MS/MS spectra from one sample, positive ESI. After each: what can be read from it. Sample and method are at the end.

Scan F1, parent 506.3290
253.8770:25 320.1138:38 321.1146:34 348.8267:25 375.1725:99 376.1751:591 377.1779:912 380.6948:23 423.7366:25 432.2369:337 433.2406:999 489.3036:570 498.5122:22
Ion formula probably C29H47NO4P+. What was isolated is the M+2 isotope of that ion. (p = 0.66). Eluted at 347 s.

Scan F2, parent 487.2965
319.1091:185[C17H20O4P+] 375.1718:999[C21H28O4P+] 431.2343:145[C25H36O4P+ (C4H8 lost)]
Tentatively CC(C)(C)c1cc2c(c(C(C)(C)C)c1)OP(=O)(O)Oc1c(cc(C(C)(C)C)cc1C(C)(C)C)C2 (C29H43O4P, [M+H]+). (p = 0.54). Eluted at 332 s.
Candidates for C29H43O4P [M+H]+, with the chance of each: CC(C)(C)c1cc2c(c(C(C)(C)C)c1)OP(=O)(O)Oc1c(cc(C(C)(C)C)cc1C(C)(C)C)C2, p=0.54 | CC(C)(C)c1ccc2c(C(C)(C)C)c1Cc1c(C(C)(C)C)ccc(c1C(C)(C)C)OP(=O)(O)O2, p=0.04 | COP1(=O)Oc2c(cc(C(C)(C)C)cc2C(C)(C)C)-c2cc(C(C)(C)C)cc(C(C)(C)C)c2O1, p=0.04 | CC(C)(C)c1cc2c(c(C(C)(C)C)c1)Cc1c(cc(C(C)(C)C)cc1C(C)(C)C)OP(=O)(O)O2, p=0.04 | something else, p=0.34

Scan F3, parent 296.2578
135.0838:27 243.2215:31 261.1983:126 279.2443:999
Composition C18H34NO2+; not identified further. A better scan would help confirm this. Some main peaks are unassigned, so the spectrum may be mixed. Eluted at 347 s.

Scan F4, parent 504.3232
319.1095:50[C17H20O4P+] 375.1720:999[C21H28O4P+] 431.2346:734[C25H36O4P+ (C4H11N lost)] 487.2971:204[C29H44O4P+ (NH3 lost)]
Tentatively CC(C)(C)c1cc2c(c(C(C)(C)C)c1)OP(=O)(O)Oc1c(cc(C(C)(C)C)cc1C(C)(C)C)C2 (C29H43O4P, [M+NH4]+). (p = 0.62). Eluted at 331 s.
Candidates for C29H43O4P [M+NH4]+, with the chance of each: CC(C)(C)c1cc2c(c(C(C)(C)C)c1)OP(=O)(O)Oc1c(cc(C(C)(C)C)cc1C(C)(C)C)C2, p=0.62 | something else, p=0.38

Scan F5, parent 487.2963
319.1089:187[C17H20O4P+] 375.1717:999[C21H28O4P+] 431.2341:141[C25H36O4P+ (C4H8 lost)]
Tentatively CC(C)(C)c1cc2c(c(C(C)(C)C)c1)OP(=O)(O)Oc1c(cc(C(C)(C)C)cc1C(C)(C)C)C2 (C29H43O4P, [M+H]+). Class: Organic phosphoric acids and derivatives. (p = 0.54). Eluted at 359 s.
Candidates for C29H43O4P [M+H]+, with the chance of each: CC(C)(C)c1cc2c(c(C(C)(C)C)c1)OP(=O)(O)Oc1c(cc(C(C)(C)C)cc1C(C)(C)C)C2, p=0.54 | CC(C)(C)c1ccc2c(C(C)(C)C)c1Cc1c(C(C)(C)C)ccc(c1C(C)(C)C)OP(=O)(O)O2, p=0.04 | COP1(=O)Oc2c(cc(C(C)(C)C)cc2C(C)(C)C)-c2cc(C(C)(C)C)cc(C(C)(C)C)c2O1, p=0.04 | CC(C)(C)c1cc2c(c(C(C)(C)C)c1)Cc1c(cc(C(C)(C)C)cc1C(C)(C)C)OP(=O)(O)O2, p=0.04 | something else, p=0.34

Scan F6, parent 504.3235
217.0987:58[C10H18O3P+] 319.1088:54[C17H20O4P+] 375.1719:999[C21H28O4P+] 431.2344:703[C25H36O4P+ (C4H11N lost)] 447.1694:32 448.1732:41 487.2970:208[C29H44O4P+ (NH3 lost)]
Ion formula probably C29H47NO4P+. (p = 0.59). Eluted at 321 s.
Candidates for C29H43O4P [M+NH4]+, with the chance of each: CC(C)(C)c1cc2c(c(C(C)(C)C)c1)OP(=O)(O)Oc1c(cc(C(C)(C)C)cc1C(C)(C)C)C2, p=0.47 | something else, p=0.53

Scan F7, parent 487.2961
319.1092:181[C17H20O4P+] 375.1719:999[C21H28O4P+] 431.2344:144[C25H36O4P+ (C4H8 lost)]
Tentatively CC(C)(C)c1cc2c(c(C(C)(C)C)c1)OP(=O)(O)Oc1c(cc(C(C)(C)C)cc1C(C)(C)C)C2 (C29H43O4P, [M+H]+). Class: Organic phosphoric acids and derivatives. (p = 0.54). Eluted at 341 s.
Candidates for C29H43O4P [M+H]+, with the chance of each: CC(C)(C)c1cc2c(c(C(C)(C)C)c1)OP(=O)(O)Oc1c(cc(C(C)(C)C)cc1C(C)(C)C)C2, p=0.54 | CC(C)(C)c1ccc2c(C(C)(C)C)c1Cc1c(C(C)(C)C)ccc(c1C(C)(C)C)OP(=O)(O)O2, p=0.04 | COP1(=O)Oc2c(cc(C(C)(C)C)cc2C(C)(C)C)-c2cc(C(C)(C)C)cc(C(C)(C)C)c2O1, p=0.04 | CC(C)(C)c1cc2c(c(C(C)(C)C)c1)Cc1c(cc(C(C)(C)C)cc1C(C)(C)C)OP(=O)(O)O2, p=0.04 | something else, p=0.34

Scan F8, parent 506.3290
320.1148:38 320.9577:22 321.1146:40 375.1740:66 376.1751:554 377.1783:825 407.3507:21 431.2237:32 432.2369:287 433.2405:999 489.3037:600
Ion formula probably C29H47NO4P+. What was isolated is the M+2 isotope of that ion. (p = 0.66). Eluted at 366 s.

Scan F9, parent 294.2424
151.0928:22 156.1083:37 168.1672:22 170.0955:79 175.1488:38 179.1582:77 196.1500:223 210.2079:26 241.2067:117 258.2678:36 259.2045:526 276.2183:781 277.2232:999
Composition C18H32NO2+; not identified further. A better scan would help confirm this. Some main peaks are unassigned, so the spectrum may be mixed. Eluted at 306 s.

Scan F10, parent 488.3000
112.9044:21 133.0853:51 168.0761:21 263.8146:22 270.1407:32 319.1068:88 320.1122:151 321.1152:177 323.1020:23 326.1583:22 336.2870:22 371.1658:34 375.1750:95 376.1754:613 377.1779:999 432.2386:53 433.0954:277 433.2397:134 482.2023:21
Composition C29H44O4P+; not identified further. What was isolated is the M+1 isotope of that ion. Eluted at 367 s.

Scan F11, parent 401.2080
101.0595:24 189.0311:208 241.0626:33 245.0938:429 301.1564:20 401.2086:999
Candidate ion formulas, none certain: C22H29N2O5+ (100% of fragment height); C20H34O6P+ (100% of fragment height). Eluted at 299 s.

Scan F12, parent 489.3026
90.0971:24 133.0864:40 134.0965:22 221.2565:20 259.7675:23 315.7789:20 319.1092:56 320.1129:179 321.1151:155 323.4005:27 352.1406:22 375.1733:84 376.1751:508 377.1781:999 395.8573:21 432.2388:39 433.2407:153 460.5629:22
Ion formula probably C29H44O4P+. What was isolated is the M+2 isotope of that ion. Eluted at 357 s.

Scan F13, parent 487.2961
319.1093:190[C17H20O4P+] 375.1719:999[C21H28O4P+] 431.2346:147[C25H36O4P+ (C4H8 lost)]
Tentatively CC(C)(C)c1cc2c(c(C(C)(C)C)c1)OP(=O)(O)Oc1c(cc(C(C)(C)C)cc1C(C)(C)C)C2 (C29H43O4P, [M+H]+). Class: Organic phosphoric acids and derivatives. (p = 0.54). Eluted at 349 s.
Candidates for C29H43O4P [M+H]+, with the chance of each: CC(C)(C)c1cc2c(c(C(C)(C)C)c1)OP(=O)(O)Oc1c(cc(C(C)(C)C)cc1C(C)(C)C)C2, p=0.54 | CC(C)(C)c1ccc2c(C(C)(C)C)c1Cc1c(C(C)(C)C)ccc(c1C(C)(C)C)OP(=O)(O)O2, p=0.04 | COP1(=O)Oc2c(cc(C(C)(C)C)cc2C(C)(C)C)-c2cc(C(C)(C)C)cc(C(C)(C)C)c2O1, p=0.04 | CC(C)(C)c1cc2c(c(C(C)(C)C)c1)Cc1c(cc(C(C)(C)C)cc1C(C)(C)C)OP(=O)(O)O2, p=0.04 | something else, p=0.34

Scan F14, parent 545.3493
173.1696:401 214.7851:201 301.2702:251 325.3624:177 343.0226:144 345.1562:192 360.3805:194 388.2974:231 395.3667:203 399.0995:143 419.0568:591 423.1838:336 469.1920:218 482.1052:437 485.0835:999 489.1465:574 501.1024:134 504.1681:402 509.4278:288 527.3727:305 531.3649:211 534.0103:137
Ion formula probably C31H50N2O4P+. This ion alone may not settle the call. Some main peaks are unassigned, so the spectrum may be mixed. Eluted at 327 s.

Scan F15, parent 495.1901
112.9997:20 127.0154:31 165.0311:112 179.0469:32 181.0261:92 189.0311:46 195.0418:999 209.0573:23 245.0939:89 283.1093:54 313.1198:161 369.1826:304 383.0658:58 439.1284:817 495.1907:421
Candidate ion formulas, none certain: C21H37O9P2+ (100% of fragment height). Mass differences fit C4H8 to 439.1284. Eluted at 309 s.

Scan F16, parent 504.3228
319.1093:46[C17H20O4P+] 375.1719:999[C21H28O4P+] 431.2344:681[C25H36O4P+ (C4H11N lost)] 487.2969:209[C29H44O4P+ (NH3 lost)]
Tentatively CC(C)(C)c1cc2c(c(C(C)(C)C)c1)OP(=O)(O)Oc1c(cc(C(C)(C)C)cc1C(C)(C)C)C2 (C29H43O4P, [M+NH4]+). (p = 0.62). Eluted at 349 s.
Candidates for C29H43O4P [M+NH4]+, with the chance of each: CC(C)(C)c1cc2c(c(C(C)(C)C)c1)OP(=O)(O)Oc1c(cc(C(C)(C)C)cc1C(C)(C)C)C2, p=0.62 | something else, p=0.38

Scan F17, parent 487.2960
319.1091:193[C17H20O4P+] 375.1718:999[C21H28O4P+] 431.2344:144[C25H36O4P+ (C4H8 lost)]
Tentatively CC(C)(C)c1cc2c(c(C(C)(C)C)c1)OP(=O)(O)Oc1c(cc(C(C)(C)C)cc1C(C)(C)C)C2 (C29H43O4P, [M+H]+). (p = 0.54). Eluted at 369 s.
Candidates for C29H43O4P [M+H]+, with the chance of each: CC(C)(C)c1cc2c(c(C(C)(C)C)c1)OP(=O)(O)Oc1c(cc(C(C)(C)C)cc1C(C)(C)C)C2, p=0.54 | CC(C)(C)c1ccc2c(C(C)(C)C)c1Cc1c(C(C)(C)C)ccc(c1C(C)(C)C)OP(=O)(O)O2, p=0.04 | COP1(=O)Oc2c(cc(C(C)(C)C)cc2C(C)(C)C)-c2cc(C(C)(C)C)cc(C(C)(C)C)c2O1, p=0.04 | CC(C)(C)c1cc2c(c(C(C)(C)C)c1)Cc1c(cc(C(C)(C)C)cc1C(C)(C)C)OP(=O)(O)O2, p=0.04 | something else, p=0.34

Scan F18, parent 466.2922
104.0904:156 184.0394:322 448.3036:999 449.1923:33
Composition C22H45NO7P+; not identified further. A better scan would help confirm this. Some main peaks are unassigned, so the spectrum may be mixed. Eluted at 308 s.

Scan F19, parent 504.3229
319.1086:56[C17H20O4P+] 375.1718:999[C21H28O4P+] 431.2341:707[C25H36O4P+ (C4H11N lost)] 487.2969:198[C29H44O4P+ (NH3 lost)]
Tentatively CC(C)(C)c1cc2c(c(C(C)(C)C)c1)OP(=O)(O)Oc1c(cc(C(C)(C)C)cc1C(C)(C)C)C2 (C29H43O4P, [M+NH4]+). (p = 0.62). Eluted at 359 s.
Candidates for C29H43O4P [M+NH4]+, with the chance of each: CC(C)(C)c1cc2c(c(C(C)(C)C)c1)OP(=O)(O)Oc1c(cc(C(C)(C)C)cc1C(C)(C)C)C2, p=0.62 | something else, p=0.38

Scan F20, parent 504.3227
319.1095:53[C17H20O4P+] 375.1718:999[C21H28O4P+] 431.2343:699[C25H36O4P+ (C4H11N lost)] 487.2970:204[C29H44O4P+ (NH3 lost)]
Tentatively CC(C)(C)c1cc2c(c(C(C)(C)C)c1)OP(=O)(O)Oc1c(cc(C(C)(C)C)cc1C(C)(C)C)C2 (C29H43O4P, [M+NH4]+). (p = 0.62). Eluted at 368 s.
Candidates for C29H43O4P [M+NH4]+, with the chance of each: CC(C)(C)c1cc2c(c(C(C)(C)C)c1)OP(=O)(O)Oc1c(cc(C(C)(C)C)cc1C(C)(C)C)C2, p=0.62 | something else, p=0.38

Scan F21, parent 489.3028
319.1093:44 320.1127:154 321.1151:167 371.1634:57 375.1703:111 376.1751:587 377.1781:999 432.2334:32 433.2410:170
Ion formula probably C29H44O4P+. What was isolated is the M+2 isotope of that ion. Eluted at 347 s.

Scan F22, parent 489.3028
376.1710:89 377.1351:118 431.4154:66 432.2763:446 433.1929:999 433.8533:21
Ion formula probably C29H44O4P+. What was isolated is the M+2 isotope of that ion. Eluted at 348 s.

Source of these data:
MS platform: LTQ Velos ETD
Preparation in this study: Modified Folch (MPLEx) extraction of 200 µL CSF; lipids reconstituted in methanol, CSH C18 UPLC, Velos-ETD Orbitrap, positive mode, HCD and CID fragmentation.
Method: lipidomics LC-MS/MS positive mode
Run type: pooled QC
Data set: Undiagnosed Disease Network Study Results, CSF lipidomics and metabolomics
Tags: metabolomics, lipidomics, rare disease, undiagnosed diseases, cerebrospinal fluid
